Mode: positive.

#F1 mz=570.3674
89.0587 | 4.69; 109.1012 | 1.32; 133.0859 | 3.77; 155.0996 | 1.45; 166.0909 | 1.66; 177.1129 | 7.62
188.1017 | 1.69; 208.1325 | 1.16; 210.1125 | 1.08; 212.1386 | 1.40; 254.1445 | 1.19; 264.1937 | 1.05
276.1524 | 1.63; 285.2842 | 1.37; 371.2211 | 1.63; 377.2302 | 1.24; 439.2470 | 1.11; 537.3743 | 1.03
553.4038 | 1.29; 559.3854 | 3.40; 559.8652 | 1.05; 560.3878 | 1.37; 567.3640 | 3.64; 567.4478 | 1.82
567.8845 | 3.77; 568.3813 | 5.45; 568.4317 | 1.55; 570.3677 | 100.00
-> Fragments with one fitting formula: 133.0859 C6H13O3+, 109.1012 C8H13+, 89.0587 C4H9O2+. Possible markers: 133.0859 (polyethylene glycol unit), 89.0587 (polyethylene glycol unit). Observed at 6.9 min.

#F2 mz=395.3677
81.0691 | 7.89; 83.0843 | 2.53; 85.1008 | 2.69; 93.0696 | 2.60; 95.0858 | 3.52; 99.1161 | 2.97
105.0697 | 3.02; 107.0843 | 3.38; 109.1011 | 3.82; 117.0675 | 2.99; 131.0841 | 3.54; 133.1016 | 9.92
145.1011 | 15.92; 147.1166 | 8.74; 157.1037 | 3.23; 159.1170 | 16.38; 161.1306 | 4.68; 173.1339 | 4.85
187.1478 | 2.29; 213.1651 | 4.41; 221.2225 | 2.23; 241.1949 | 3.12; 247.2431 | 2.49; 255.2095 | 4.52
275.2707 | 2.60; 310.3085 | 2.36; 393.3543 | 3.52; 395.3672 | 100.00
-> C29H47+; most likely C29H50O2 as [M+H-2H2O]+. No structure assigned. Observed at 6.9 min.
Peak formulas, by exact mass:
  395.3672 precursor
  255.2095 C19H27+
  241.1949 C18H25+
  187.1478 C14H19+
  159.1170 C12H15+
  147.1166 C11H15+
  145.1011 C11H13+
  133.1016 C10H13+
  131.0841 C10H11+
  109.1011 C8H13+
  107.0843 C8H11+
  105.0697 C8H9+
  99.1161 C7H15+
  95.0858 C7H11+
  93.0696 C7H9+
  85.1008 C6H13+
  83.0843 C6H11+
  81.0691 C6H9+

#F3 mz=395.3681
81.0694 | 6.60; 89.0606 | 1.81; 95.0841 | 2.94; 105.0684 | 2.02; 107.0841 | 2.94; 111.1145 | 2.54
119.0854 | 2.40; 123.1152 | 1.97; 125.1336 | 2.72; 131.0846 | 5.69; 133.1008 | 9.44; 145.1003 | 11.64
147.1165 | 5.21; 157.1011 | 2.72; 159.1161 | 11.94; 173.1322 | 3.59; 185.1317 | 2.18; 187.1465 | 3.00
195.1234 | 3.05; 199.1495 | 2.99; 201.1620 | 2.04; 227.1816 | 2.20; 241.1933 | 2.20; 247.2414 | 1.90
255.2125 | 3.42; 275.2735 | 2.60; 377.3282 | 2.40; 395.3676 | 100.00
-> Tentative composition C29H47+. Observed at 6.9 min.
Candidates, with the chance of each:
  Ikshusterol, CCC(CCC(C)C1CCC2C3C(O)C=C4CC(O)CCC4(C)C3CCC12C)C(C)C as [M+H-2H2O]+ 0.19
  Stigmast-4-ene-3,6-diol, CCC(CCC(C)C1CCC2C3CC(O)C4=CC(O)CCC4(C)C3CCC12C)C(C)C as [M+H-2H2O]+ 0.04
  CCC(CCC(C)C1CCC2C3C=CC4=CC=CCC4(C)C3CCC12C)C(C)C as [M+H]+ 0.04
  none of these 0.73
Peak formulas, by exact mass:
  395.3676 precursor
  275.2735 C20H35+
  247.2414 C18H31+
  241.1933 C18H25+
  201.1620 C15H21+
  187.1465 C14H19+
  185.1317 C14H17+
  173.1322 C13H17+
  159.1161 C12H15+
  157.1011 C12H13+
  147.1165 C11H15+
  145.1003 C11H13+
  133.1008 C10H13+
  131.0846 C10H11+
  119.0854 C9H11+
  81.0694 C6H9+

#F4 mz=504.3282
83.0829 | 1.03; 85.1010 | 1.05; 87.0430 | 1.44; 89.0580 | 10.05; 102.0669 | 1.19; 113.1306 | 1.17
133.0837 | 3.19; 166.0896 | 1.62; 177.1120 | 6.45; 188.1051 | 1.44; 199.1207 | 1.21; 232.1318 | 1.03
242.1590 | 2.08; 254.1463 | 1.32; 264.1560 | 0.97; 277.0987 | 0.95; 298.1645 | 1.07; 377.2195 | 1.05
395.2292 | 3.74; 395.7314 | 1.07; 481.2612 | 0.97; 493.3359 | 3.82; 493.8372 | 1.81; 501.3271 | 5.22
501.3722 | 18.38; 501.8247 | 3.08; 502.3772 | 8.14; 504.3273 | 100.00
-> Fragments with one fitting formula: 87.0430 C4H7O2+, 85.1010 C6H13+. Observed at 6.9 min.

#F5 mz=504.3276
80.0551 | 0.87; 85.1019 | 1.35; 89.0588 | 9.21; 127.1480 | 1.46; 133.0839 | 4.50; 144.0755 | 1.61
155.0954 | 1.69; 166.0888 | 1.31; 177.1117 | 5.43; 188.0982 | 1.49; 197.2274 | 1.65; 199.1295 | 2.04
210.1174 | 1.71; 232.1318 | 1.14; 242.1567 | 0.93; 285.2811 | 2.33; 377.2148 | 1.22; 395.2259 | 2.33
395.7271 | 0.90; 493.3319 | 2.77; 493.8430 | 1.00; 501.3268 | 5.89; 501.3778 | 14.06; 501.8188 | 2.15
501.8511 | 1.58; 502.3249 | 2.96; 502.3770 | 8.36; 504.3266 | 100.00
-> Fragments with one fitting formula: 144.0755 C5H10N3O2+, 127.1480 C9H19+, 89.0588 C4H9O2+. Possible markers: 89.0588 (polyethylene glycol unit). Observed at 6.9 min.

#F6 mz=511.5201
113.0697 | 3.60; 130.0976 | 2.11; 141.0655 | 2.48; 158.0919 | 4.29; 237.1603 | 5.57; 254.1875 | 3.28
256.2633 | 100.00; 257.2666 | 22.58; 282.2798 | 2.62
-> The ion at 256.2633 would be the monomer if this is a proton-bound dimer. Tentative formulas, best first: C32H67N2O2+ (40% of fragment height). Top candidate: [M+H]+ of C32H66N2O2. Observed at 6.9 min.

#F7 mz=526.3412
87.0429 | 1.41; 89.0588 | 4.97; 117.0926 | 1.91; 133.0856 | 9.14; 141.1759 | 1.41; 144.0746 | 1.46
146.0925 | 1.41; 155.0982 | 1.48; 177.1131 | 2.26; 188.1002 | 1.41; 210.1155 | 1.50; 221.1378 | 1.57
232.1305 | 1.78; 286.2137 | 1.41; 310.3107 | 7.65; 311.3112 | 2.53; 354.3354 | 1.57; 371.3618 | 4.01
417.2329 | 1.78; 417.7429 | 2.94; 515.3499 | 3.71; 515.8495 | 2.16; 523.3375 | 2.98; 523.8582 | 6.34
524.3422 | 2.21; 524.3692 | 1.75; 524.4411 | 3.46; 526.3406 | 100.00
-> Fragments with one fitting formula: 133.0856 C6H13O3+, 89.0588 C4H9O2+. Possible markers: 133.0856 (polyethylene glycol unit), 89.0588 (polyethylene glycol unit). Observed at 6.9 min.

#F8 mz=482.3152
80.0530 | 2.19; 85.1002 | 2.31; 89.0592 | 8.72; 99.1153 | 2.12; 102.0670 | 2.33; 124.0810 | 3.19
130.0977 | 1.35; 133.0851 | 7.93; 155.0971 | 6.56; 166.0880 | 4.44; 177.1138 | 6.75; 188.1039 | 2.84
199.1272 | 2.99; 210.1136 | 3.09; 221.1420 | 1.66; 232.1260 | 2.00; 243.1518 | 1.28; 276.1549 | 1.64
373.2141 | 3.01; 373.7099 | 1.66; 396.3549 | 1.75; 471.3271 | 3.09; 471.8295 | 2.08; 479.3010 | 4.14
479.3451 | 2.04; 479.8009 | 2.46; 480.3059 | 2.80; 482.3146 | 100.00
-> Fragments with one fitting formula: 89.0592 C4H9O2+, 85.1002 C6H13+. Possible markers: 89.0592 (polyethylene glycol unit). Observed at 6.9 min.
